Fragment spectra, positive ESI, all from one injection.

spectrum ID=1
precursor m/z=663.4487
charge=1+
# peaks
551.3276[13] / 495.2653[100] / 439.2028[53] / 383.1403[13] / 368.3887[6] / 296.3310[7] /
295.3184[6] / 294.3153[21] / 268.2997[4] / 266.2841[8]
Likely Tris(2,4-di-tert-butylphenyl)phosphate, CC(C)(C)c1ccc(OP(=O)(Oc2ccc(C(C)(C)C)cc2C(C)(C)C)Oc2ccc(C(C)(C)C)cc2C(C)(C)C)c(C(C)(C)C)c1 or a close isomer (C42H63O4P, [M+H]+). Estimated probability 0.80. Elutes at 67.2 min.
Ranked candidates for C42H63O4P [M+H]+: Tris(2,4-di-tert-butylphenyl)phosphate, CC(C)(C)c1ccc(OP(=O)(Oc2ccc(C(C)(C)C)cc2C(C)(C)C)Oc2ccc(C(C)(C)C)cc2C(C)(C)C)c(C(C)(C)C)c1 0.41 | tris(3,5-ditert-butylphenyl) phosphate, CC(C)(C)c1cc(OP(=O)(Oc2cc(C(C)(C)C)cc(C(C)(C)C)c2)Oc2cc(C(C)(C)C)cc(C(C)(C)C)c2)cc(C(C)(C)C)c1 0.03 | not listed 0.56
Fragment ions: 383.1403 = C22H24O4P+ | 439.2028 = C26H32O4P+ | 495.2653 = C30H40O4P+ | 551.3276 = C34H48O4P+

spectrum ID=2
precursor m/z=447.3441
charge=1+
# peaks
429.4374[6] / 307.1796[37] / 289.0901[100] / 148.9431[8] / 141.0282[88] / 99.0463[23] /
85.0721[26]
Tentative composition C28H47O4+. This scan alone may not settle the call. Some main peaks are unassigned, so the spectrum may be mixed. Elutes at 67.2 min.

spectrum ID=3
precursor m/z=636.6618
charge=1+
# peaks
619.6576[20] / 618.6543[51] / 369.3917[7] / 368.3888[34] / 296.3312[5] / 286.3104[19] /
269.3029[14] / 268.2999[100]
[M+H]+ of C42H85NO2; a weak lead is N-[(2S,3R)-3-hydroxyoctadecan-2-yl]tetracosanamide, CCCCCCCCCCCCCCCCCCCCCCCC(=O)NC(C)C(O)CCCCCCCCCCCCCCC or something close to it. Estimated probability 0.51. Elutes at 67.0 min.
Ranked candidates for C42H85NO2 [M+H]+: N-[(2S,3R)-3-hydroxyoctadecan-2-yl]tetracosanamide, CCCCCCCCCCCCCCCCCCCCCCCC(=O)NC(C)C(O)CCCCCCCCCCCCCCC 0.51 | N-(1-hydroxyoctadecan-2-yl)tetracosanamide, CCCCCCCCCCCCCCCCCCCCCCCC(=O)NC(CO)CCCCCCCCCCCCCCCC 0.05 | not listed 0.44
Fragment ions: 268.2999 = C18H38N+ | 286.3104 = C18H40NO+ | 296.3312 = C20H42N+ | 368.3888 = C24H50NO+ | 618.6543 = C42H84NO+ loss of H2O

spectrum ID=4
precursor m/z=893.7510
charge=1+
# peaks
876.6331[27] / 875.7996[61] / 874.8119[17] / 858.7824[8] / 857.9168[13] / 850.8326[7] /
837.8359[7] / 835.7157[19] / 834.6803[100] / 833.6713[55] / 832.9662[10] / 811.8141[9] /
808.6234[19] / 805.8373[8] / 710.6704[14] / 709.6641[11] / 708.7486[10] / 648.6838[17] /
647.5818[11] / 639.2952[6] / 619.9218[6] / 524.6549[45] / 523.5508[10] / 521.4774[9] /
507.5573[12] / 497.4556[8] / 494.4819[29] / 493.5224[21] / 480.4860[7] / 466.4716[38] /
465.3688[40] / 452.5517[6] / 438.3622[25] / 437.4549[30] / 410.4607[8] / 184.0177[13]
Tentative composition C53H101N2O8+. This ion alone may not settle the call. Elutes at 67.1 min.

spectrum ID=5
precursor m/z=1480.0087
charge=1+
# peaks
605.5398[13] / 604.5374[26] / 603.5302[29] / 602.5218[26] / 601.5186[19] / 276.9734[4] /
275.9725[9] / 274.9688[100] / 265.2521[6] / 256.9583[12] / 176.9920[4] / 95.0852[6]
Tentative composition C81H148NaO17P2+. The selected precursor is its M+2 isotope peak. Elutes at 66.9 min.

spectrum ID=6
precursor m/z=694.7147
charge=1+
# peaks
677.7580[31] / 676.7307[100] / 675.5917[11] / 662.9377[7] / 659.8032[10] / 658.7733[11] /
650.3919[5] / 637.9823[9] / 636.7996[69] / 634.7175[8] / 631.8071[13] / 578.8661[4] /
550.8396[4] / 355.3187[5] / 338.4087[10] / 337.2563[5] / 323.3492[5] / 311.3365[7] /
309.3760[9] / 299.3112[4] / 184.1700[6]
Reads as inorganic or metal-containing ion. Estimated probability 0.65. Elutes at 67.1 min.

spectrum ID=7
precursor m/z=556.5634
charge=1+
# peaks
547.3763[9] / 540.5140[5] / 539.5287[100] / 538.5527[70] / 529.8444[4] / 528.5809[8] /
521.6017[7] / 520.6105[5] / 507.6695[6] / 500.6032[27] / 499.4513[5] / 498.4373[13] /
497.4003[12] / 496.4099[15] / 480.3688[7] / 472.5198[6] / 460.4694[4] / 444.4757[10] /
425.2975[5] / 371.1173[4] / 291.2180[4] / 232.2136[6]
Tentative composition C35H74NO3+. Elutes at 66.8 min.

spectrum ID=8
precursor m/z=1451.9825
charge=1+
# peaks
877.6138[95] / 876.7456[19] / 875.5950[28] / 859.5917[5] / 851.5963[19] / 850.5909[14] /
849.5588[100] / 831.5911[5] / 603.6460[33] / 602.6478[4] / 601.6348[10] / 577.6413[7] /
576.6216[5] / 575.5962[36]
Tentative composition C79H146NaO17P2+. This scan alone may not settle the call. Some main peaks are unassigned, so the spectrum may be mixed. Elutes at 67.2 min.

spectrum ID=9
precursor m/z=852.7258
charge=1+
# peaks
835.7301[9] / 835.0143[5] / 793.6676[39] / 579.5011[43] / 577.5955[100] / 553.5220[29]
Tentative composition C51H98NO8+. This scan alone may not settle the call. Elutes at 67.1 min.

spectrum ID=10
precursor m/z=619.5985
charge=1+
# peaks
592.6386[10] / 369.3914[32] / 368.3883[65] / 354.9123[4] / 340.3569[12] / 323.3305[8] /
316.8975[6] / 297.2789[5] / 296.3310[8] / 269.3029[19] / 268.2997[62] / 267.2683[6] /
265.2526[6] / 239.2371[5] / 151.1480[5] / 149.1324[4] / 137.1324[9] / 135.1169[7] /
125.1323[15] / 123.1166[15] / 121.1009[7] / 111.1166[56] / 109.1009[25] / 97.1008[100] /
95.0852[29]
By mass alone: 137.1324 C10H17+, 135.1169 C10H15+, 125.1323 C9H17+, 123.1166 C9H15+, 121.1009 C9H13+, 111.1166 C8H15+, 109.1009 C8H13+, 97.1008 C7H13+, 95.0852 C7H11+. Elutes at 66.9 min.

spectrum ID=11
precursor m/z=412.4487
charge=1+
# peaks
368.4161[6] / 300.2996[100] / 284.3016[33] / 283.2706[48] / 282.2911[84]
Composition C27H58NO+; not identified further. This scan alone may not settle the call. Some main peaks are unassigned, so the spectrum may be mixed. Elutes at 67.0 min.

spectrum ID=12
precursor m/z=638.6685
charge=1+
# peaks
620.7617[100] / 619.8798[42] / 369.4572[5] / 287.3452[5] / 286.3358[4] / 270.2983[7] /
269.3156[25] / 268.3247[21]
Composition C42H86NO2+; not identified further. The selected precursor is its M+2 isotope peak. Elutes at 67.1 min.

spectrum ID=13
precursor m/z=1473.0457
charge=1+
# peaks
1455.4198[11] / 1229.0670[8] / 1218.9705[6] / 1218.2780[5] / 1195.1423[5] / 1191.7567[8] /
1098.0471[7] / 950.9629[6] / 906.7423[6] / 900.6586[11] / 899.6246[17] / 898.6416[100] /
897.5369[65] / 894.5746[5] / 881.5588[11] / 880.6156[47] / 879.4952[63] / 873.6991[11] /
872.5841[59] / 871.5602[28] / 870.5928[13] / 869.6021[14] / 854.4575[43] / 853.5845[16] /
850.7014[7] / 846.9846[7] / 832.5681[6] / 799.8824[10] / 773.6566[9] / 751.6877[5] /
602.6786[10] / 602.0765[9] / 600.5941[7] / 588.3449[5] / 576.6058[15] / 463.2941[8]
Tentative composition C81H152NO17P2+. This scan alone may not settle the call. Some main peaks are unassigned, so the spectrum may be mixed. Elutes at 67.1 min.

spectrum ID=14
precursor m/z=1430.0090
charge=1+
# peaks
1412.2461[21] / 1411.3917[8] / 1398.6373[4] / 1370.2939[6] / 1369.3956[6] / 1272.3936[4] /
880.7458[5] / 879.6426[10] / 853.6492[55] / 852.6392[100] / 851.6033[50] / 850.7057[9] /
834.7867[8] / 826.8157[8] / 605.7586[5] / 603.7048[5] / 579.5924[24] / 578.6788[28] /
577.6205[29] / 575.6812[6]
Tentative composition C79H147O17P2+. This ion alone may not settle the call. Some main peaks are unassigned, so the spectrum may be mixed. Elutes at 67.2 min.

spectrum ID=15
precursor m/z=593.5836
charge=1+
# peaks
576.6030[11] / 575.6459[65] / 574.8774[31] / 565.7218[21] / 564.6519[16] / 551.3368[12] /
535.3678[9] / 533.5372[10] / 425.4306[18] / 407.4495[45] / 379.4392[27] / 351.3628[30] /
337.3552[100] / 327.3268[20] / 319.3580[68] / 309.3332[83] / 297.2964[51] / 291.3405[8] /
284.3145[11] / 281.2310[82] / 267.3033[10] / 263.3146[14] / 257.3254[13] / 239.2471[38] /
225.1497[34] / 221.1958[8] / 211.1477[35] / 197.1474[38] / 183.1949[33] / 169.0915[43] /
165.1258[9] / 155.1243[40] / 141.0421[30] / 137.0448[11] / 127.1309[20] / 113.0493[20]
Tentative composition C39H77O3+. This scan alone may not settle the call. Elutes at 66.9 min.

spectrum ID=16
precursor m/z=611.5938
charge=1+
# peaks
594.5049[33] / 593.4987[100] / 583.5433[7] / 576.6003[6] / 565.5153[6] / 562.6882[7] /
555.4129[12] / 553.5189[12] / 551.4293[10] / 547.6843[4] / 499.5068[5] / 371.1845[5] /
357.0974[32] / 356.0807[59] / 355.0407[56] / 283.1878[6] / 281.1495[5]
Tentative composition C39H79O4+. This scan alone may not settle the call. Elutes at 67.0 min.

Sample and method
Organism or sample type: Homo sapiens
Acquired on: LTQ Orbitrap Velos
Preparation in this study: MPLEx chloroform/methanol extraction; lipid (organic) phase dried and analysed by LC-MS/MS in positive mode on an LTQ Orbitrap Velos.
Study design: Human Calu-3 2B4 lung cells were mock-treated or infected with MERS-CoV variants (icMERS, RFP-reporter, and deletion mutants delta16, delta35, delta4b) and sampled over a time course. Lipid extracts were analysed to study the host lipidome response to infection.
Time: 12 hours
Method: lipidomics, positive mode
Material: Calu-3 2B4 cells
Treatment: mock infection
Dataset: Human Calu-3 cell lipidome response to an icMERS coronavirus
